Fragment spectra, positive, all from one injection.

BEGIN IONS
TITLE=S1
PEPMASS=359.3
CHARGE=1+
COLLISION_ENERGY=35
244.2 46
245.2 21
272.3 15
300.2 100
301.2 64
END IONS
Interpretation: Best ion formula, uncertain: C21H35N4O+. This scan alone may not settle the call. (p = 0.70). RT = 15.9 min.
Structure candidates for C21H34N4O [M+H]+, most likely first: CC(=NN)C1(O)CCC2C3CCC4=CC(=NN)CCC4(C)C3CCC21C, p=0.30; other, p=0.70

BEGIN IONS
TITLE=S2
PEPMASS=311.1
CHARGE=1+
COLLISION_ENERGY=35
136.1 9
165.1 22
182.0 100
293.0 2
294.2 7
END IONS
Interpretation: Best ion formula, uncertain: C14H19N2O6+. This scan alone may not settle the call. RT = 15.1 min

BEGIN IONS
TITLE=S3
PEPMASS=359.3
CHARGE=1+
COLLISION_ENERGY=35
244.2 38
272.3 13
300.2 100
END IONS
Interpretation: Best ion formula, uncertain: C21H35N4O+. This scan alone may not settle the call. (p = 0.70). RT = 16.0 min.
Structure candidates for C21H34N4O [M+H]+, most likely first: CC(=NN)C1(O)CCC2C3CCC4=CC(=NN)CCC4(C)C3CCC21C, p=0.30; other, p=0.70

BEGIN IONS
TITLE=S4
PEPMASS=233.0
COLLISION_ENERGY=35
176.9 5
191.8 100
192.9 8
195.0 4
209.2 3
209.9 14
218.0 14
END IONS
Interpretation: Reads as inorganic or metal-containing ion. (p = 0.65). RT = 14.5 min

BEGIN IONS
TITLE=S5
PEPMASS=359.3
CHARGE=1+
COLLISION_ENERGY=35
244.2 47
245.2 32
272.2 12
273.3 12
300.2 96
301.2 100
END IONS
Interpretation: Best ion formula, uncertain: C21H35N4O+. This scan alone may not settle the call. RT = 16.0 min

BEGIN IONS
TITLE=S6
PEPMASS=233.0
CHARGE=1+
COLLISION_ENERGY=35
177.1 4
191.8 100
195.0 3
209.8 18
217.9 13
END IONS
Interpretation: Reads as inorganic or metal-containing ion. This scan alone may not settle the call. (p = 0.78). RT = 14.2 min

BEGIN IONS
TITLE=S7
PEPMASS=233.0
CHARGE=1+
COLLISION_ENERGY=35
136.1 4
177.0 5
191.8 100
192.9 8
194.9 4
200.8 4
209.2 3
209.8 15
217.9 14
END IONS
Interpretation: Reads as inorganic or metal-containing ion. (p = 0.80). RT = 14.6 min

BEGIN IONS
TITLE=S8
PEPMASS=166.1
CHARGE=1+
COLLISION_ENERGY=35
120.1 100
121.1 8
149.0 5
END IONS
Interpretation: Best ion formula, uncertain: C9H12NO2+. This scan alone may not settle the call. RT = 14.8 min

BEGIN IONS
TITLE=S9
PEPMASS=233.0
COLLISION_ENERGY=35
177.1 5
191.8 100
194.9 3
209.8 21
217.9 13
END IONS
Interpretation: Reads as inorganic or metal-containing ion. This scan alone may not settle the call. (p = 0.78). RT = 13.7 min

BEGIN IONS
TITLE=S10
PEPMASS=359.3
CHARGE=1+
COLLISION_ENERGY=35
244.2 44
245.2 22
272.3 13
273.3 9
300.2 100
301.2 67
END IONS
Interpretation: Best ion formula, uncertain: C21H35N4O+. This scan alone may not settle the call. RT = 16.0 min

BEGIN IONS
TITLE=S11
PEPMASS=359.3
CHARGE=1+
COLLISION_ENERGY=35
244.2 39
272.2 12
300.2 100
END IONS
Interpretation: Best ion formula, uncertain: C21H35N4O+. This scan alone may not settle the call. (p = 0.70). RT = 15.9 min.
Structure candidates for C21H34N4O [M+H]+, most likely first: CC(=NN)C1(O)CCC2C3CCC4=CC(=NN)CCC4(C)C3CCC21C, p=0.30; other, p=0.70

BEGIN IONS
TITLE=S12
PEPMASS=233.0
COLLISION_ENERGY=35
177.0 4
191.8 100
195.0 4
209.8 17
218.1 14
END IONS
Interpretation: Reads as inorganic or metal-containing ion. This scan alone may not settle the call. (p = 0.78). RT = 15.8 min

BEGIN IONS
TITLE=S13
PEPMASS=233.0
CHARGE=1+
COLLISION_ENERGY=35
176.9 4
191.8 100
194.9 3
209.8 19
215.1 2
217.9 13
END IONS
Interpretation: Reads as inorganic or metal-containing ion. (p = 0.65). RT = 13.8 min

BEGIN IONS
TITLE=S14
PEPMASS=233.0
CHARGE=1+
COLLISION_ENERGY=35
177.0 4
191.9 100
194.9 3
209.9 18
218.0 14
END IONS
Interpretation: Reads as inorganic or metal-containing ion. This scan alone may not settle the call. (p = 0.78). RT = 14.4 min

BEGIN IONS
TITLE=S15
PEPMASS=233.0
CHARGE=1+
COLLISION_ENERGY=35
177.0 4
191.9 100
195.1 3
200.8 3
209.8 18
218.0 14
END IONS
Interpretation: Reads as inorganic or metal-containing ion. (p = 0.80). RT = 14.7 min

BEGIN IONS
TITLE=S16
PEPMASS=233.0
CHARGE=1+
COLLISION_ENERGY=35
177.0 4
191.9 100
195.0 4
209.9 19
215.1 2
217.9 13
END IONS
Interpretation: Reads as inorganic or metal-containing ion. (p = 0.80). RT = 13.8 min

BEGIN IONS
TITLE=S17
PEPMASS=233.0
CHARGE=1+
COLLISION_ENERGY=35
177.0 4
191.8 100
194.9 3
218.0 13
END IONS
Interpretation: Reads as inorganic or metal-containing ion. This scan alone may not settle the call. (p = 0.78). RT = 13.8 min

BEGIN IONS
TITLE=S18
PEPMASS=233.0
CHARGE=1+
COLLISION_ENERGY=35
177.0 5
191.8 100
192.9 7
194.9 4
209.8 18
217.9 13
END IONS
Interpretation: Reads as inorganic or metal-containing ion. (p = 0.80). RT = 14.4 min

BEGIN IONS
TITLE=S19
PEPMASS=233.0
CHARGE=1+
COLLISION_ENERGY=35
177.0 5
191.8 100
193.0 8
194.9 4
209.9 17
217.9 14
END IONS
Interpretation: Reads as inorganic or metal-containing ion. This scan alone may not settle the call. (p = 0.78). RT = 14.6 min

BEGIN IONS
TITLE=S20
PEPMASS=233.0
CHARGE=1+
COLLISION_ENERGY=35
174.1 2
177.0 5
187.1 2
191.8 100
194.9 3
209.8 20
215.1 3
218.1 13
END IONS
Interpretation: Reads as inorganic or metal-containing ion. (p = 0.65). RT = 15.7 min

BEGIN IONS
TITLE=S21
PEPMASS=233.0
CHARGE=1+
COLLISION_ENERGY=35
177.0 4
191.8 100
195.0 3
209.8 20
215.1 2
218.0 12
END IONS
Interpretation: Reads as inorganic or metal-containing ion. (p = 0.80). RT = 13.7 min

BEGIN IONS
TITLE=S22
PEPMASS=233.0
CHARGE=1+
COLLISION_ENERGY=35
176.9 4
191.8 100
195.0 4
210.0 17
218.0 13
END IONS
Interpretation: Reads as inorganic or metal-containing ion. This scan alone may not settle the call. (p = 0.78). RT = 14.5 min

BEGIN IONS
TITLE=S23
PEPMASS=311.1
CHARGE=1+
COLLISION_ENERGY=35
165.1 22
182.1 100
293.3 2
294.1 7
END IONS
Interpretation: [M+H]+ of C14H18N2O6; a weak lead is alpha-Glutamyl-Tyrosine, NC(CCC(=O)O)C(=O)NC(Cc1ccc(O)cc1)C(=O)O or something close to it. (p = 0.69). RT = 15.1 min.
Structure candidates for C14H18N2O6 [M+H]+, most likely first: Glutamyltyrosine, NC(CCC(=O)NC(Cc1ccc(O)cc1)C(=O)O)C(=O)O, p=0.30; alpha-Glutamyl-Tyrosine, NC(CCC(=O)O)C(=O)NC(Cc1ccc(O)cc1)C(=O)O, p=0.03; NC(CCC(=O)NC(Cc1cccc(O)c1)C(=O)O)C(=O)O (in silico), p=0.03; other, p=0.64

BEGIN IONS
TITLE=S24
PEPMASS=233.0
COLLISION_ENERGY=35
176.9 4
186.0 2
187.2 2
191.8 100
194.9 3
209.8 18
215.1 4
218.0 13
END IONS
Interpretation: Reads as inorganic or metal-containing ion. This scan alone may not settle the call. (p = 0.78). RT = 15.6 min

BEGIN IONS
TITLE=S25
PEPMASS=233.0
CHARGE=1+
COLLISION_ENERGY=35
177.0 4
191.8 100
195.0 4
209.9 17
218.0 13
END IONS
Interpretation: Reads as inorganic or metal-containing ion. This scan alone may not settle the call. (p = 0.78). RT = 13.7 min

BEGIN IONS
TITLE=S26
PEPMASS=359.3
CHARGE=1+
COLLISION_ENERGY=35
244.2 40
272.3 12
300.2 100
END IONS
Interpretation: Best ion formula, uncertain: C21H35N4O+. This scan alone may not settle the call. (p = 0.70). RT = 16.0 min.
Structure candidates for C21H34N4O [M+H]+, most likely first: CC(=NN)C1(O)CCC2C3CCC4=CC(=NN)CCC4(C)C3CCC21C, p=0.30; other, p=0.70

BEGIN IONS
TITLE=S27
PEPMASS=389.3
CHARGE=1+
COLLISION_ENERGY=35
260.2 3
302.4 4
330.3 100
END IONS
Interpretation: Best ion formula, uncertain: C22H37N4O2+. (p = 0.64). RT = 15.5 min

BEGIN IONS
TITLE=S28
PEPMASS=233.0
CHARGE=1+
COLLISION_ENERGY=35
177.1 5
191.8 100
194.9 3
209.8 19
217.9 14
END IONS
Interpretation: Reads as inorganic or metal-containing ion. (p = 0.65). RT = 14.7 min

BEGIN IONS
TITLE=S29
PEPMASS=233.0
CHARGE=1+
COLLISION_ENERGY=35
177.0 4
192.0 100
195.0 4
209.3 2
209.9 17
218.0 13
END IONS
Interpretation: Reads as inorganic or metal-containing ion. (p = 0.65). RT = 14.4 min

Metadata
Listed for the study as a whole: Physcomitrium patens, blank sample
MS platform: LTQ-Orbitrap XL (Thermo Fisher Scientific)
Sample metadata: organism: Physcomitrium patens; tissue: gametophore; strain: Gransden; treatment: 18O treatment
Dataset: Physcomitrella patens metabolite analysis using stable isotopes
Accession: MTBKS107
